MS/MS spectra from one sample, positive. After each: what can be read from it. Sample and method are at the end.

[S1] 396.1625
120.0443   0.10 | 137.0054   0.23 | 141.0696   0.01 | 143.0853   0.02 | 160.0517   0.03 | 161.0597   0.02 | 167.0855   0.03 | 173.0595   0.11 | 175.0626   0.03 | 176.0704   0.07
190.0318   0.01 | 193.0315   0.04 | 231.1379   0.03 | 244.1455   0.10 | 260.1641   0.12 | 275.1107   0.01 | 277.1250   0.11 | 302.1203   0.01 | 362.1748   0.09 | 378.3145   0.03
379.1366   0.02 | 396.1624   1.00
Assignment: Ion C23H26NO3S+, likely [M+H]+ of C23H25NO3S; structure open. Confidence 0.73. RT 317 s.
Peak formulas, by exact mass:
  120.0443 C7H6NO+
  137.0054 C7H5OS+
  141.0696 C11H9+
  143.0853 C11H11+
  160.0517 C10H8O2+•
  161.0597 C10H9O2+
  167.0855 C13H11+
  173.0595 C11H9O2+
  176.0704 C10H10NO2+
  190.0318 C10H8NOS+
  193.0315 C10H9O2S+
  231.1379 C15H19O2+
  244.1455 C16H20O2+•
  260.1641 C16H22NO2+
  275.1107 C16H19O2S+
  277.1250 C16H21O2S+
  302.1203 C17H20NO2S+
  362.1748 C23H24NO3+
  379.1366 C23H23O3S+
  396.1624 C23H26NO3S+ (precursor)

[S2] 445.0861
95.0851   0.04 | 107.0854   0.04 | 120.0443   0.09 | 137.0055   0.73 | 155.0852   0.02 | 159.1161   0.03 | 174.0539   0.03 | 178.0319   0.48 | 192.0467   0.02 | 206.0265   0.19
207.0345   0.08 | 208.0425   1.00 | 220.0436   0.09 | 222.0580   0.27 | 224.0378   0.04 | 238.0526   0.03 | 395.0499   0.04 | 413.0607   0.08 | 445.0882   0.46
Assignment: Tentative composition C21H21N2O5S2+. Confidence 0.84. RT 314 s.
Peak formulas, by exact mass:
  120.0443 C7H6NO+
  137.0055 C7H5OS+
  178.0319 C9H8NOS+
  206.0265 C10H8NO2S+
  208.0425 C10H10NO2S+
  220.0436 C11H10NO2S+
  222.0580 C11H12NO2S+
  395.0499 C20H15N2O3S2+
  413.0607 C20H17N2O4S2+
  445.0882 C21H21N2O5S2+ (precursor)

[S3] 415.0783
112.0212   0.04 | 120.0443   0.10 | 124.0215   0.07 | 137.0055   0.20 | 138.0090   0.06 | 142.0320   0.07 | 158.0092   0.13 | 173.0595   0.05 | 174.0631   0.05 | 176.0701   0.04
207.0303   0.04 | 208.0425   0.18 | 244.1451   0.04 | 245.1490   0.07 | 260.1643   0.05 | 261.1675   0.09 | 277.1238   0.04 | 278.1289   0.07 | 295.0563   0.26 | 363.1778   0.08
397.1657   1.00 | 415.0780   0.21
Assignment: The ion is C20H19N2O4S2+. A better scan would help confirm this. Much of the strong signal is not assigned to this ion. RT 315 s.

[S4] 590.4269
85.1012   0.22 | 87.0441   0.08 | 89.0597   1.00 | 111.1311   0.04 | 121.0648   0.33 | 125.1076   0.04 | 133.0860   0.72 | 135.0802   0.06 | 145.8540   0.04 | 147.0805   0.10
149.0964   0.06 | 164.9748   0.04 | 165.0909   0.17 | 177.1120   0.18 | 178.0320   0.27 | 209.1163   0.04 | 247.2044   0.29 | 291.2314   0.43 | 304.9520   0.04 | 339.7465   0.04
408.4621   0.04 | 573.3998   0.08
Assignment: [M+NH4]+ of C31H56O9; a weak lead is CCCCCCCCCc1ccc(OCCOCCOCCOCCOCCOCCOCCOCCO)cc1 or something close to it. Likely class: Phenol ethers. Confidence 0.52. RT 322 s.
Candidates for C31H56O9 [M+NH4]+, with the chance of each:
  15% CCCCCCCCCc1ccc(OCCOCCOCCOCCOCCOCCOCCOCCO)cc1
  15% CCCCCCC(C)(C)c1ccc(OCCOCCOCCOCCOCCOCCOCCOCCO)cc1
  70% none of these
Peak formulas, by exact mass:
  85.1012 C6H13+
  87.0441 C4H7O2+
  121.0648 C8H9O+
  135.0802 C9H11O+
  147.0805 C10H11O+
  149.0964 C10H13O+
  165.0909 C10H13O2+
  209.1163 C12H17O3+
  247.2044 C17H27O+
  291.2314 C19H31O2+
  573.3998 C31H57O9+

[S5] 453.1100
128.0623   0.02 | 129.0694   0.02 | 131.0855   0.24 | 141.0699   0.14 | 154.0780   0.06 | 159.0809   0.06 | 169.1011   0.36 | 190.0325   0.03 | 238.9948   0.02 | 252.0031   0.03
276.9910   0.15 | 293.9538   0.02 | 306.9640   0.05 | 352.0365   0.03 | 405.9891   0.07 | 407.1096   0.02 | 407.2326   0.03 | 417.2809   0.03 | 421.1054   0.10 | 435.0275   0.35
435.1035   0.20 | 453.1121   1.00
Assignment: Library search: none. Formula: undetermined. Small ions: 169.1011 C13H13+, 141.0699 C11H9+, 131.0855 C10H11+, 129.0694 C10H9+. RT 324 s.

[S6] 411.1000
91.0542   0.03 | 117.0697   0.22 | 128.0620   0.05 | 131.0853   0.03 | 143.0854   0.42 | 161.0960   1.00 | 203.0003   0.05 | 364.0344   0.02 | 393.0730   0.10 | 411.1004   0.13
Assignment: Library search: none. Tentative formulas, best first: C21H19N2O5S+ (82% of fragment height). Small ions: 143.0854 C11H11+, 117.0697 C9H9+. RT 323 s.

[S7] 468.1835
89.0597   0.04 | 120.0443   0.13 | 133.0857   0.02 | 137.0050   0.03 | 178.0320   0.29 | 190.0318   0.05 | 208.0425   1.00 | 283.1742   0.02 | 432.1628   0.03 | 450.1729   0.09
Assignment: Tentative composition C26H30NO5S+. Confidence 0.72. RT 319 s.
Peak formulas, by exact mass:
  120.0443 C7H6NO+
  178.0320 C9H8NOS+
  190.0318 C10H8NOS+
  208.0425 C10H10NO2S+
  450.1729 C26H28NO4S+

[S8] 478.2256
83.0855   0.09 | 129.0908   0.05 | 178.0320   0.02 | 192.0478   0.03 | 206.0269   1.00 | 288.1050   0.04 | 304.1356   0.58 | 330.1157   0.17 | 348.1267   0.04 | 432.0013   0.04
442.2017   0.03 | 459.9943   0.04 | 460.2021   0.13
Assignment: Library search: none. Tentative formulas, best first: C25H36NO6S+ (75% of fragment height); C19H37NNaO11+ (77% of fragment height). Small ions: 83.0855 C6H11+. RT 316 s.

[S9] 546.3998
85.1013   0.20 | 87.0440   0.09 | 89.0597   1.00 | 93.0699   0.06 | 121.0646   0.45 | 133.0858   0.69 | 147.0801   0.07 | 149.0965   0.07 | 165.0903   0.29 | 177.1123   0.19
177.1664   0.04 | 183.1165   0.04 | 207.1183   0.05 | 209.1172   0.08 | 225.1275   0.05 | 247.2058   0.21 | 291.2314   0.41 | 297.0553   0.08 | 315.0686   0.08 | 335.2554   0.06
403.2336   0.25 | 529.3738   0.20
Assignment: [M+NH4]+ of C29H52O8; a weak lead is CCCCCCCCCc1ccc(OCCOCCOCCOCCOCCOCCOCCO)cc1 or something close to it. Likely class: Benzene and substituted derivatives. Confidence 0.52. RT 323 s.
Candidates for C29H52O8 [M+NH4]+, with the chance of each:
  14% CCCCCCCCCc1ccc(OCCOCCOCCOCCOCCOCCOCCO)cc1
  14% CCCCCCC(C)(C)c1ccc(OCCOCCOCCOCCOCCOCCOCCO)cc1
  72% none of these
Peak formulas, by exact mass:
  85.1013 C6H13+
  87.0440 C4H7O2+
  93.0699 C7H9+
  121.0646 C8H9O+
  147.0801 C10H11O+
  149.0965 C10H13O+
  165.0903 C10H13O2+
  183.1165 C14H15+
  209.1172 C12H17O3+
  225.1275 C16H17O+
  247.2058 C17H27O+
  291.2314 C19H31O2+
  403.2336 C20H35O8+
  529.3738 C29H53O8+

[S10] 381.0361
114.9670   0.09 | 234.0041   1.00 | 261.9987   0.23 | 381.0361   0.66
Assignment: Tentative composition C19H13N2O3S2+. Confidence 0.67. RT 322 s.
Peak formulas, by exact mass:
  114.9670 C4H3S2+
  234.0041 C11H8NOS2+
  261.9987 C12H8NO2S2+
  381.0361 C19H13N2O3S2+ (precursor)

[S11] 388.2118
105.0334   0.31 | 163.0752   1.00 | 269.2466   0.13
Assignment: Tentative composition C22H30NO5+. Confidence 0.74. RT 317 s.
Peak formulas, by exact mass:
  105.0334 C7H5O+
  163.0752 C10H11O2+

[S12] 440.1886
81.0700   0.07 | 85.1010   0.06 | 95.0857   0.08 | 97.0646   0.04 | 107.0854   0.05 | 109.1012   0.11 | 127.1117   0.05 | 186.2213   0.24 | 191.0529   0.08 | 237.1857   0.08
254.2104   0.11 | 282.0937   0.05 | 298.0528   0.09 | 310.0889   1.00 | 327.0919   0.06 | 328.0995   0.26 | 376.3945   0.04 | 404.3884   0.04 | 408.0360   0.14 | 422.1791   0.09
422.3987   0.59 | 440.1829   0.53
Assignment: Tentative composition C25H30NO4S+. Another ion of the same compound would help confirm this. Confidence 0.73. RT 320 s.
Peak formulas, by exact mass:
  81.0700 C6H9+
  85.1010 C6H13+
  95.0857 C7H11+
  97.0646 C6H9O+
  107.0854 C8H11+
  109.1012 C8H13+
  127.1117 C8H15O+
  191.0529 C11H11OS+
  237.1857 C15H25O2+
  282.0937 C17H16NOS+
  298.0528 C16H12NO3S+
  310.0889 C18H16NO2S+
  328.0995 C18H18NO3S+
  422.1791 C25H28NO3S+

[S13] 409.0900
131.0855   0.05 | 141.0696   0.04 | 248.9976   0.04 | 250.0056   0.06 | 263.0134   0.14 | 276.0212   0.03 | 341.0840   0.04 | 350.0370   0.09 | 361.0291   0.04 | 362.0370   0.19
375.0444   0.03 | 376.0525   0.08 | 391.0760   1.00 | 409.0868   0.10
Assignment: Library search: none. Tentative formulas, best first: C23H15F2O5+ (88% of fragment height). Small ions: 131.0855 C10H11+. RT 320 s.

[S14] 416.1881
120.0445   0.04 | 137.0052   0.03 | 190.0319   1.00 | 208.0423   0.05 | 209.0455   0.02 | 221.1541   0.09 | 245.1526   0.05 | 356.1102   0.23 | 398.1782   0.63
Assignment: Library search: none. Tentative formulas, best first: C17H31NNaO9+ (81% of fragment height); C23H30NO4S+ (81% of fragment height). Top candidate: [M+Na]+ of C17H31NO9. Assuming C17H31NNaO9+: main product ions: 398.1782 C17H29NNaO8+, 245.1526 C16H21O2+, 221.1541 C14H21O2+, 208.0423 C4H11NNaO7+, 190.0319 C4H9NNaO6+, 120.0445 C7H6NO+. Precursor loses H2O to 398.1782. RT 319 s.

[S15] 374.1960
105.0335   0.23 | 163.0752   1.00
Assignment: Tentative composition C21H28NO5+. Confidence 0.79. RT 317 s.
Peak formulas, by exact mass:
  105.0335 C7H5O+
  163.0752 C10H11O2+

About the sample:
Organism: Pseudomonas
Instrument: Q Exactive
Study design: Bioactivity-guided fractionation of a crude Pseudomonas extract. The extract was separated by solid-phase extraction steps and numbered fractions, which were analysed by LC-MS/MS.
Fraction: 11
Study: Fractions Pseudomonas
